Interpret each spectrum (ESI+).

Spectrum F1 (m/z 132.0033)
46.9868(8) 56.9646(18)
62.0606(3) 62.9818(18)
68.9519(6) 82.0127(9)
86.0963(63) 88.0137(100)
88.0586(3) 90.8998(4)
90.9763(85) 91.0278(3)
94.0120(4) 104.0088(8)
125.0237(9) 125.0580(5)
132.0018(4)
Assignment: Likely salt cluster ion: C3H4NO2Na2+. A better scan would help confirm this. Confidence 0.94. Eluted at 144 s.

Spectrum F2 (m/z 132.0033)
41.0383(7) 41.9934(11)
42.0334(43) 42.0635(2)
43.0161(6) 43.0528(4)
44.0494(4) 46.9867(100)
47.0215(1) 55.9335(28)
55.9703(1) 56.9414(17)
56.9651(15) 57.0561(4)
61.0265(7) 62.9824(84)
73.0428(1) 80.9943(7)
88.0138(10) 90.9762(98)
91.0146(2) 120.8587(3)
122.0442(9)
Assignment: Likely inorganic or metal-containing ion. Confidence 0.80. Eluted at 144 s.

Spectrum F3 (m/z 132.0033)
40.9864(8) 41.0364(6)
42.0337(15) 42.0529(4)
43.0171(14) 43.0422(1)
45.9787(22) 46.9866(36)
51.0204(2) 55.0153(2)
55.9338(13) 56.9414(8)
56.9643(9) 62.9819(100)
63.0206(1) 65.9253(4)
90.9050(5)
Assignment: Likely inorganic or metal-containing ion. Confidence 0.80. Eluted at 144 s.

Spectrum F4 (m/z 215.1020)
82.0653(11) [C5H8N+] 85.0384(6) [C3H5N2O+]
94.9464(6) 96.9622(4)
99.0927(43) 99.1352(1)
105.9658(13) 113.0320(2)
116.0689(2) 121.0648(4)
127.0865(80) [C6H11N2O+ (loss of C3H4O3)] 127.1473(1)
127.9732(7) 128.0875(15)
135.0423(12) 141.0381(11)
142.0867(1) 151.0740(8)
152.0336(4) 155.0819(66) [C7H11N2O2+ (loss of C2H4O2)]
155.1470(2) 169.0598(5) [C7H9N2O3+ (loss of C2H6O)]
169.0958(8) [C8H13N2O2+ (loss of CH2O2)] 170.0814(6) [C8H12NO3+ (loss of CH3NO)]
182.9852(3) 197.0007(3)
197.0919(100) [C9H13N2O3+ (loss of H2O)] 197.1524(2)
197.9427(3)
Assignment: Ion C9H15N2O4+, likely [M+H]+ of C9H14N2O4; structure open. Class: Carboxylic acids and derivatives. A better scan would help confirm this. Confidence 0.90. Eluted at 144 s.

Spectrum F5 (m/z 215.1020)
40.9694(22) 40.9934(2)
43.0543(49) [C3H7+] 53.9377(5)
55.0538(8) [C4H7+] 55.9341(3)
58.0287(4) 60.9866(17)
67.0295(22) [C3H3N2+] 67.0518(2)
70.0644(10) [C4H8N+] 72.0813(100) [C4H10N+]
79.0520(5) 85.0397(65) [C3H5N2O+]
85.0753(2) 85.0848(1)
86.9567(3) 97.0751(27) [C5H9N2+]
97.1271(1) 99.0910(7) [C5H11N2+]
100.9409(13) 122.0735(3)
122.9465(10) 122.9724(2)
125.0734(7) 125.0852(3)
151.0497(7) [C7H7N2O2+ (loss of C2H8O2)]
Assignment: Ion C9H15N2O4+, likely [M+H]+ of C9H14N2O4; structure open. Class: Carboxylic acids and derivatives. Confidence 0.77. Eluted at 144 s.

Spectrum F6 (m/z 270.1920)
55.0172(5) [C3H3O+] 55.0537(1)
60.0547(7) 70.0644(6) [C4H8N+]
85.0387(2) 86.0957(12) [C5H12N+]
98.0600(13) [C5H8NO+] 126.9822(2)
129.0511(2) 132.9894(1)
183.1481(28) [C10H19N2O+ (loss of C2H5N3O)] 186.0314(1)
211.1438(100) [C11H19N2O2+ (loss of CH5N3)] 211.2216(2)
211.2618(3) 212.0813(1)
212.1468(4) 225.1677(2)
253.1667(26) 270.1921(11) [C12H24N5O2+ (precursor)]
Assignment: [M+H]+ of C12H23N5O2; a weak lead is cyclo(L-Leu-Arg), CC(C)CC1NC(=O)C(CCCNC(=N)N)NC1=O or something close to it. Class: Carboxylic acids and derivatives. Confidence 0.51. Eluted at 145 s.
Ranked candidates for C12H23N5O2 [M+H]+: cyclo(L-Leu-Arg), CC(C)CC1NC(=O)C(CCCNC(=N)N)NC1=O, p=36% | CCC(C)C1NC(=O)C(CCCNC(=N)N)NC1=O (in silico), p=8% | not listed, p=56%

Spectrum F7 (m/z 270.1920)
41.0388(2) 42.0326(2)
43.0166(10) 43.0535(17) [C3H7+]
53.0375(5) [C4H5+] 56.0612(3)
57.0689(5) [C4H9+] 69.0329(9) [C4H5O+]
69.0690(8) [C5H9+] 70.0644(28) [C4H8N+]
71.0488(10) [C4H7O+] 73.0369(2)
82.0658(10) [C5H8N+] 85.0404(9)
85.0759(11) [C4H9N2+] 86.0961(25) [C5H12N+]
94.0649(10) [C6H8N+] 96.0813(10) [C6H10N+]
97.0642(6) [C6H9O+] 98.0601(100) [C5H8NO+]
98.0977(4) 98.9362(6)
99.0909(9) [C5H11N2+] 106.0633(2)
112.0618(2) 120.0815(6)
126.0235(7) 138.0487(2)
138.1272(45) [C9H16N+] 138.9620(5)
140.9443(6) 142.0703(2)
148.1095(5) 150.0392(5)
166.1215(8) [C10H16NO+] 183.1496(17) [C10H19N2O+ (loss of C2H5N3O)]
Assignment: Tentative composition C12H24N5O2+. Confidence 0.58. Eluted at 145 s.
Ranked candidates for C12H23N5O2 [M+H]+: cyclo(L-Leu-Arg), CC(C)CC1NC(=O)C(CCCNC(=N)N)NC1=O, p=39% | not listed, p=61%

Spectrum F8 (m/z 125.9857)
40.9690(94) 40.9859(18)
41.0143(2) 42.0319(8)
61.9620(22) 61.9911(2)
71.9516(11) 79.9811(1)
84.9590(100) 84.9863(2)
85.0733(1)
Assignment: Likely inorganic or metal-containing ion. Confidence 0.65. Eluted at 145 s.

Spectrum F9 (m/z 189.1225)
43.0548(34) [C3H7+] 44.0486(100) [C2H6N+]
55.0542(54) [C4H7+] 56.9626(28)
67.0547(11) [C5H7+] 69.0703(45) [C5H9+]
130.9075(39) 140.9529(50)
141.0174(2) 144.0807(13)
Assignment: Ion C8H17N2O3+, likely [M+H]+ of C8H16N2O3; structure open. Confidence 0.71. Eluted at 146 s.

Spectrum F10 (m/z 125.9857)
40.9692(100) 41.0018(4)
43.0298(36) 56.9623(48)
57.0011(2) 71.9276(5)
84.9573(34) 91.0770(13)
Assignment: Likely calcium adduct ion: CaC3H4NO2+. Confidence 0.72. Eluted at 146 s.

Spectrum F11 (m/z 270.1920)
43.0537(19) [C3H7+] 56.0496(3)
68.0483(6) [C4H6N+] 69.0690(34) [C5H9+]
70.0646(27) [C4H8N+] 71.0487(24) [C4H7O+]
72.0801(1) 77.0388(5) [C6H5+]
81.0420(4) 84.0799(9) [C5H10N+]
85.0401(22) [C3H5N2O+] 86.0959(56) [C5H12N+]
96.0810(33) [C6H10N+] 98.0595(100) [C5H8NO+]
98.0964(6) [C6H12N+] 99.0651(17)
99.0918(2) 113.1052(13)
114.0106(14) 114.0317(1)
116.0608(5) 120.9534(3)
122.0156(10) 136.0988(9)
138.1276(11) [C9H16N+] 141.0998(6)
142.0423(3) 144.0404(15)
148.0751(7) [C9H10NO+] 154.0695(10)
154.1117(6) 166.1205(2)
183.1485(22) [C10H19N2O+ (loss of C2H5N3O)] 210.1591(12) [C11H20N3O+ (loss of CH4N2O)]
211.1464(7) 220.9432(4)
Assignment: Ion C12H24N5O2+, likely [M+H]+ of C12H23N5O2; structure open. Class: Carboxylic acids and derivatives. A better scan would help confirm this. Confidence 0.93. Eluted at 147 s.
Ranked candidates for C12H23N5O2 [M+H]+: cyclo(L-Leu-Arg), CC(C)CC1NC(=O)C(CCCNC(=N)N)NC1=O, p=35% | CCC(C)C1NC(=O)C(CCCNC(=N)N)NC1=O (in silico), p=4% | not listed, p=61%

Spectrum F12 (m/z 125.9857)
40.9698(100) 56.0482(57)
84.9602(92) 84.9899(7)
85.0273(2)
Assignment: Likely inorganic or metal-containing ion. Confidence 0.65. Eluted at 148 s.

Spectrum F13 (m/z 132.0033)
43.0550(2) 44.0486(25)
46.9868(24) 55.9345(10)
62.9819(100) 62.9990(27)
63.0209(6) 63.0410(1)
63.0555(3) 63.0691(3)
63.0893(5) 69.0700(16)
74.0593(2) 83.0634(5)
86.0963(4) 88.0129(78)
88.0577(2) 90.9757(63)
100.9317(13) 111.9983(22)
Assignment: Likely inorganic or metal-containing ion. Confidence 0.80. Eluted at 148 s.

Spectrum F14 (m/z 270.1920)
41.0384(8) [C3H5+] 42.0337(9) [C2H4N+]
43.0536(9) [C3H7+] 44.0490(7) [C2H6N+]
53.0390(7) [C4H5+] 55.0536(33) [C4H7+]
58.0281(2) 60.0550(14)
65.0405(4) 69.0700(2)
70.0650(30) [C4H8N+] 72.9403(8)
80.0481(2) 81.0353(7)
82.0281(7) [C4H4NO+] 84.0805(9) [C5H10N+]
85.0397(9) [C3H5N2O+] 86.0967(41) [C5H12N+]
88.1107(7) 91.0543(6) [C7H7+]
95.0737(9) 96.0810(10) [C6H10N+]
98.0597(100) [C5H8NO+] 98.0875(4)
98.1362(2) 110.0596(26) [C6H8NO+]
113.1072(29) [C6H13N2+] 114.1098(3)
124.0750(5) [C7H10NO+] 131.0853(5)
138.1261(2) 141.0999(2)
147.0897(6) 165.1392(7)
183.1495(24) [C10H19N2O+ (loss of C2H5N3O)] 246.9884(6)
Assignment: [M+H]+ of C12H23N5O2; a weak lead is cyclo(L-Leu-Arg), CC(C)CC1NC(=O)C(CCCNC(=N)N)NC1=O or something close to it. Class: Carboxylic acids and derivatives. A better scan would help confirm this. Confidence 0.51. Eluted at 148 s.
Ranked candidates for C12H23N5O2 [M+H]+: cyclo(L-Leu-Arg), CC(C)CC1NC(=O)C(CCCNC(=N)N)NC1=O, p=39% | CCC(C)C1NC(=O)C(CCCNC(=N)N)NC1=O (in silico), p=6% | not listed, p=55%

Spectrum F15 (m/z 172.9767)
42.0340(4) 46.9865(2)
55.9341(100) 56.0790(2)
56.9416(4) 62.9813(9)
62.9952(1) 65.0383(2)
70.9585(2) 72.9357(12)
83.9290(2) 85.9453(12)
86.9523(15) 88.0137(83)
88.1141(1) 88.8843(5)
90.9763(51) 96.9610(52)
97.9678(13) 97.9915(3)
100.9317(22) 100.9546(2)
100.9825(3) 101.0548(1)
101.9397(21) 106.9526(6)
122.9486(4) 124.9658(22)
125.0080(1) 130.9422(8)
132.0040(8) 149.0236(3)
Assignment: Likely inorganic or metal-containing ion. Confidence 0.80. Eluted at 149 s.

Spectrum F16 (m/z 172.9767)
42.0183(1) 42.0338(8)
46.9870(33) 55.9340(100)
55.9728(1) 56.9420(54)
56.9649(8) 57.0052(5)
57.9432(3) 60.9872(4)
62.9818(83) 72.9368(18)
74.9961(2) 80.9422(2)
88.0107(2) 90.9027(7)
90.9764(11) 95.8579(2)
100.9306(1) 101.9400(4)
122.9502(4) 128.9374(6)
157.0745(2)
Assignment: Likely inorganic or metal-containing ion. Confidence 0.80. Eluted at 149 s.

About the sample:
Source: Aspergillus section Flavi
Mass spectrometer: Agilent Quadrupole Time-of-Flight LC/MS
Extract: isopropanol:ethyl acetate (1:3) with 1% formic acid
Medium: Czapek yeast agar (CYA)
Material: agar culture plugs
Time: 7 days
Study: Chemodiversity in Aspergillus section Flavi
